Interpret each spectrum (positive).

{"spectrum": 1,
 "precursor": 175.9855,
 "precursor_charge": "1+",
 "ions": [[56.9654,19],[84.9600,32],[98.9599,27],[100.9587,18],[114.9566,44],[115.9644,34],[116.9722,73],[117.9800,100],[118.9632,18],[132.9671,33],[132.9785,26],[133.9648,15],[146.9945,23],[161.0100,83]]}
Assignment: Reads as inorganic or metal-containing ion. Eluted at 649 s.

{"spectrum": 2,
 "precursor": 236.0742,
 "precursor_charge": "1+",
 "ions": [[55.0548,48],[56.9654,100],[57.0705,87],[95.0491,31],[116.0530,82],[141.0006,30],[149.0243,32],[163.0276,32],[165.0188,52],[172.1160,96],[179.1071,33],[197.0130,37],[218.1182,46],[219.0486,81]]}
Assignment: Likely formula C12H13NO2S ([M+H]+, ion C12H14NO2S+). Eluted at 650 s.

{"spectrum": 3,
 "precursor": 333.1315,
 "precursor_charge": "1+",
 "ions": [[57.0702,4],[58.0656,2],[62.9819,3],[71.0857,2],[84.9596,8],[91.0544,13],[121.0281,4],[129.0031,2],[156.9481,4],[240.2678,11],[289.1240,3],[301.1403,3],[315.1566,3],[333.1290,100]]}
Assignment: Fragments with one fitting formula: 91.0544 C7H7+, 71.0857 C5H11+, 58.0656 C3H8N+, 57.0702 C4H9+. Often a marker: 91.0544 (benzyl or tropylium); isomers are possible. No formula scored well. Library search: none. Eluted at 650 s.

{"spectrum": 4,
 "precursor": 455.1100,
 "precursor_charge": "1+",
 "ions": [[62.9823,7],[121.0287,100],[149.0217,4],[197.0609,5,"C13H9O2+"],[210.1862,14],[211.1885,13],[282.1596,4],[317.0815,36,"C20H13O4+"],[383.1300,5,"C25H19O4+"],[409.1090,25,"C26H17O5+"],[410.1116,6],[411.1227,16,"C26H19O5+"],[455.1155,16,"precursor"]]}
Assignment: Ion formula probably C27H19O7+. Eluted at 651 s.

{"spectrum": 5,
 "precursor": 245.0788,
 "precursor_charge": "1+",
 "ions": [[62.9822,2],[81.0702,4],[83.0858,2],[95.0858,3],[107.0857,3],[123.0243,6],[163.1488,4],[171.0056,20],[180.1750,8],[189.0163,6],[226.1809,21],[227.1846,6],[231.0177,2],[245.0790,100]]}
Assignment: The ion is C12H14NaO4+. Eluted at 651 s.

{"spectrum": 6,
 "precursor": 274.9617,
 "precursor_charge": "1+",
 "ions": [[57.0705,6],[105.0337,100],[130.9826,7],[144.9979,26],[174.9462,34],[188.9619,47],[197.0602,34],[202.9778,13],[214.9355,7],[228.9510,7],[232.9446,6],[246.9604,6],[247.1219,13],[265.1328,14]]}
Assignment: Mass differences fit C3H2O3 to 188.9619. Fragments with one fitting formula: 57.0705 C4H9+. No formula scored well. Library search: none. Eluted at 652 s.

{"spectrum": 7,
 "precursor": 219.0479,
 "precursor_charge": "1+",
 "ions": [[53.0392,5,"C4H5+"],[55.0184,1],[77.0389,7,"C6H5+ phenyl"],[81.0338,2],[95.0493,100,"C6H7O+"],[96.0526,2],[105.0450,15],[123.0243,1],[124.0278,1],[141.0007,90,"C6H5O2S+ from *S(=O)(=O)c1ccccc1"],[142.0044,2],[203.1435,2],[219.0480,59,"precursor"]]}
Assignment: Likely Diphenylsulfone, O=S(=O)(c1ccccc1)c1ccccc1 (C12H10O2S, [M+H]+). Class: Benzene and substituted derivatives. Eluted at 652 s.
Ranked candidates for C12H10O2S [M+H]+: 0.90 Diphenylsulfone, O=S(=O)(c1ccccc1)c1ccccc1; 0.10 not listed

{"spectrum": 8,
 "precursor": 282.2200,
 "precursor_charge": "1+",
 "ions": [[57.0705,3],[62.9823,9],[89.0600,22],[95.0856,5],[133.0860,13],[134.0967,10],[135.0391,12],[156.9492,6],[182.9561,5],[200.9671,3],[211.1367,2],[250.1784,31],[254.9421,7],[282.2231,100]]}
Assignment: Fragments with one fitting formula: 134.0967 C9H12N+, 95.0856 C7H11+, 57.0705 C4H9+. No formula scored well. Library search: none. Eluted at 652 s.

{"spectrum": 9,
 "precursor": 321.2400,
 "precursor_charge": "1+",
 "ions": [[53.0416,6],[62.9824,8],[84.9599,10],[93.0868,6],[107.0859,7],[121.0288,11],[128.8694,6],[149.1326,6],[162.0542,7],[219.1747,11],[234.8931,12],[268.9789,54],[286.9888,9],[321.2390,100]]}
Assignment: Fragments with one fitting formula: 107.0859 C8H11+. No formula scored well. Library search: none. Eluted at 653 s.

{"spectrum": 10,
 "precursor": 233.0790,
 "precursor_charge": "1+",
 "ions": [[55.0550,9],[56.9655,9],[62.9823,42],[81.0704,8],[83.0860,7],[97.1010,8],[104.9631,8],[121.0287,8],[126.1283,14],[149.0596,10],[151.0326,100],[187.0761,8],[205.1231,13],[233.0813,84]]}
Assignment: Fragments with one fitting formula: 97.1010 C7H13+, 83.0860 C6H11+, 81.0704 C6H9+, 55.0550 C4H7+. No formula scored well. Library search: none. Eluted at 653 s.

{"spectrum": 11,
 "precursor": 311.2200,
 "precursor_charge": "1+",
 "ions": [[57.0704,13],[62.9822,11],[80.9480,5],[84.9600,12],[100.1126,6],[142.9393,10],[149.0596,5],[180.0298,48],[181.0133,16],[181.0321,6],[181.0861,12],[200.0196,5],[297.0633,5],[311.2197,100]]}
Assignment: Fragments with one fitting formula: 100.1126 C6H14N+, 57.0704 C4H9+. No formula scored well. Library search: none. Eluted at 653 s.

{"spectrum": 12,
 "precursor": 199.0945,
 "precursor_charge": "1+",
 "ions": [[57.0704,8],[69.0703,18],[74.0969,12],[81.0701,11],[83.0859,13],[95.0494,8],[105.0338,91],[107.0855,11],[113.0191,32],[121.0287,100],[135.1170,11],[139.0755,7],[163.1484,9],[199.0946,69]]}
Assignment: Fragments with one fitting formula: 107.0855 C8H11+, 83.0859 C6H11+, 69.0703 C5H9+, 57.0704 C4H9+. No formula scored well. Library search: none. Eluted at 654 s.

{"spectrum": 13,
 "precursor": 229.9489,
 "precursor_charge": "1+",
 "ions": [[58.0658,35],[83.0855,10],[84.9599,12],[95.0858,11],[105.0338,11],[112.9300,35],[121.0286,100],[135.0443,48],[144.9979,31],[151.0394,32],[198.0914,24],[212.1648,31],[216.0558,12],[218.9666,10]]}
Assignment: No formula scored well. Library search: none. Eluted at 655 s.

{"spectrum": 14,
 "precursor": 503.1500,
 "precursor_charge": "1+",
 "ions": [[65.0391,1],[111.0443,1],[121.0287,100],[122.0321,3],[409.1082,19,"C26H17O5+"],[410.1121,2],[503.1502,37,"precursor"]]}
Assignment: Likely formula C32H22O6 ([M+H]+, ion C32H23O6+). Class: Benzene and substituted derivatives. Eluted at 656 s.

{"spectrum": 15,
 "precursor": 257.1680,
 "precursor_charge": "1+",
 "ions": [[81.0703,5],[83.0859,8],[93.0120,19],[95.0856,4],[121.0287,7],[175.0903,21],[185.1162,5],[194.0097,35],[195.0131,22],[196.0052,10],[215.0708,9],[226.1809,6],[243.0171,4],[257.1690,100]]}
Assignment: Ion formula probably C13H25N2OS+. Eluted at 656 s.

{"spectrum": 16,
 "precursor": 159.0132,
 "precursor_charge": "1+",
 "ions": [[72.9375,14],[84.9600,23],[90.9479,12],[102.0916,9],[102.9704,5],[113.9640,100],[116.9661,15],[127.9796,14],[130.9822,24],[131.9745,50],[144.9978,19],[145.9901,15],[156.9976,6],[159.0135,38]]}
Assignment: Reads as inorganic or metal-containing ion. Eluted at 657 s.

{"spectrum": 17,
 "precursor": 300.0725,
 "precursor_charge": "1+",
 "ions": [[84.9600,7],[89.0600,27],[132.1020,6,"C6H14NO2+"],[133.0864,12],[174.9464,14],[192.9147,14],[194.0096,100,"C9H8NS2+"],[215.0712,13],[227.0541,6],[246.8897,15],[246.9309,20],[268.9783,13],[282.9956,13],[300.0745,7,"precursor"]]}
Assignment: Ion formula probably C13H18NO3S2+. Eluted at 657 s.
Ranked candidates for C13H17NO3S2 [M+H]+: 0.19 OCCOCCOCCSc1nc2ccccc2s1; 0.81 not listed

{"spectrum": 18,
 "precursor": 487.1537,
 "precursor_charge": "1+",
 "ions": [[89.0599,7],[105.0338,41,"C7H5O+"],[121.0287,100],[135.1627,4],[352.3229,4],[393.1129,23,"C26H17O4+"],[409.1064,5,"C26H17O5+"],[487.1564,61,"precursor"]]}
Assignment: Ion formula probably C32H23O5+. Eluted at 658 s.

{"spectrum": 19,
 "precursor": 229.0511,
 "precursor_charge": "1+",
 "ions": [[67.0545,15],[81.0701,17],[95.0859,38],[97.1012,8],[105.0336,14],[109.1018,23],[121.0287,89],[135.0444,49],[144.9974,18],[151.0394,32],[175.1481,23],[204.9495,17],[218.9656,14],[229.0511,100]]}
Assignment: Fragments with one fitting formula: 81.0701 C6H9+. No formula scored well. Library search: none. Eluted at 660 s.

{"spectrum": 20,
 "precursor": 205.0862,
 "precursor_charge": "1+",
 "ions": [[56.9654,17],[57.0705,23,"C4H9+"],[84.9600,3],[113.9641,9],[141.9592,4],[149.0237,100,"C8H5O3+"],[150.0264,3],[159.0134,10],[177.0245,3],[177.9569,7],[179.0000,2],[191.0400,3],[197.0124,3],[205.0875,7,"precursor"]]}
Assignment: Likely formula C12H12O3 ([M+H]+, ion C12H13O3+). Eluted at 660 s.

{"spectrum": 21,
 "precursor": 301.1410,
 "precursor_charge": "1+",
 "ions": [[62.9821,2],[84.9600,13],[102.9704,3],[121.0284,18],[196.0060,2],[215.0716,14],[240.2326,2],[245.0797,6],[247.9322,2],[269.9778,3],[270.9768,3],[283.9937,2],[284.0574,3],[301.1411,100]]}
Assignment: Tentatively Dibutyl phthalate, CCCCOC(=O)c1ccccc1C(=O)OCCCC or a related isomer (C16H22O4, [M+Na]+). Eluted at 661 s.

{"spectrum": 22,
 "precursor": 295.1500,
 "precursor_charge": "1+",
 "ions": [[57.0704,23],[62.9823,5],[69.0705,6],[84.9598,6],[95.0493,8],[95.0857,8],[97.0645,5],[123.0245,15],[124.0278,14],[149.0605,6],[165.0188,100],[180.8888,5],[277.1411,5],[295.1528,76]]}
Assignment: Fragments with one fitting formula: 95.0857 C7H11+, 69.0705 C5H9+, 57.0704 C4H9+. No formula scored well. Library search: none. Eluted at 661 s.

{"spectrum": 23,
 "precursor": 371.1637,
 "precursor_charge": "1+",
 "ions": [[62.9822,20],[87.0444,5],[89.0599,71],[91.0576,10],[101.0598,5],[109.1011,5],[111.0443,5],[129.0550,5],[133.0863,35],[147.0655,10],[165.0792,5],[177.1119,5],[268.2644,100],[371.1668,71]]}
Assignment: Fragments with one fitting formula: 109.1011 C8H13+, 89.0599 C4H9O2+. Often a marker: 89.0599 (polyethylene glycol unit); isomers are possible. No formula scored well. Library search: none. Eluted at 662 s.

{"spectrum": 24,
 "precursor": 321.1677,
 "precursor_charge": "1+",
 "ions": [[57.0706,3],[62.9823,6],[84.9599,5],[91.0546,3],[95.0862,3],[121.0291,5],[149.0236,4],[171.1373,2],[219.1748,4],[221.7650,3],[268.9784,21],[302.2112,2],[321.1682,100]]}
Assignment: Fragments with one fitting formula: 95.0862 C7H11+, 91.0546 C7H7+, 57.0706 C4H9+. No formula scored well. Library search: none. Eluted at 663 s.

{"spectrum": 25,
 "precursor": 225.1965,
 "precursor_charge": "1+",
 "ions": [[55.0548,4,"C4H7+"],[61.0402,5],[69.0704,4,"C5H9+"],[81.0702,8,"C6H9+"],[83.0858,14,"C6H11+"],[95.0857,9,"C7H11+"],[97.1014,5,"C7H13+"],[100.1123,46,"C6H14N+"],[107.0859,6,"C8H11+"],[121.1013,5,"C9H13+"],[143.1183,10,"C7H15N2O+"],[163.1485,9,"C12H19+"],[180.1750,20,"C12H22N+"],[225.1968,100,"precursor"]]}
Assignment: Tentatively Dicyclohexylurea, O=C(NC1CCCCC1)NC1CCCCC1 or a related isomer (C13H24N2O, [M+H]+). Eluted at 664 s.
Ranked candidates for C13H24N2O [M+H]+: 0.37 Dicyclohexylurea, O=C(NC1CCCCC1)NC1CCCCC1; 0.63 not listed

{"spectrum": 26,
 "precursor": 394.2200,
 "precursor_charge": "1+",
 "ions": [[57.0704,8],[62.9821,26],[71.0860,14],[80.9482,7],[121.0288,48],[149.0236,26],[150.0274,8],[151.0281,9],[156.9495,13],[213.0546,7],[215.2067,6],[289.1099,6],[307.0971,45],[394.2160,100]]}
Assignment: Fragments with one fitting formula: 71.0860 C5H11+, 57.0704 C4H9+. No formula scored well. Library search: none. Eluted at 664 s.

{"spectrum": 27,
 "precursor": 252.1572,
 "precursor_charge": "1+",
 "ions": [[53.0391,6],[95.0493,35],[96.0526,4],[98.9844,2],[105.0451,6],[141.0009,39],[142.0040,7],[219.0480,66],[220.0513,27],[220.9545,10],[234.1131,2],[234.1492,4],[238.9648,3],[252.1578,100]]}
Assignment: Fragments with one fitting formula: 53.0391 C4H5+. No formula scored well. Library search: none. Eluted at 667 s.

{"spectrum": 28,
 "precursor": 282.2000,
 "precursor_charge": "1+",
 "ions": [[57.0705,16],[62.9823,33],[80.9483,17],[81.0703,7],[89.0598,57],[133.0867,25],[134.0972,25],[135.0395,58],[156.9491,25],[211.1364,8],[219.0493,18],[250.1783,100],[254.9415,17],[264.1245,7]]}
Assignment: Fragments with one fitting formula: 134.0972 C9H12N+, 81.0703 C6H9+, 57.0705 C4H9+. No formula scored well. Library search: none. Eluted at 667 s.

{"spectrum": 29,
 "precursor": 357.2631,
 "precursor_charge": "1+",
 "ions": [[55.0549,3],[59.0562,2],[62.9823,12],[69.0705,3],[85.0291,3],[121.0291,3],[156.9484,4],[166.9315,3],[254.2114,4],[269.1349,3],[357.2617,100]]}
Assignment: Fragments with one fitting formula: 85.0291 C4H5O2+, 69.0705 C5H9+, 55.0549 C4H7+. No formula scored well. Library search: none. Eluted at 668 s.

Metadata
Mass spectrometer: Q Exactive
Run type: blank
Method: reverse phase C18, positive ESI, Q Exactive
Data set: ABX 3D Mouse Plates 1-16
Repository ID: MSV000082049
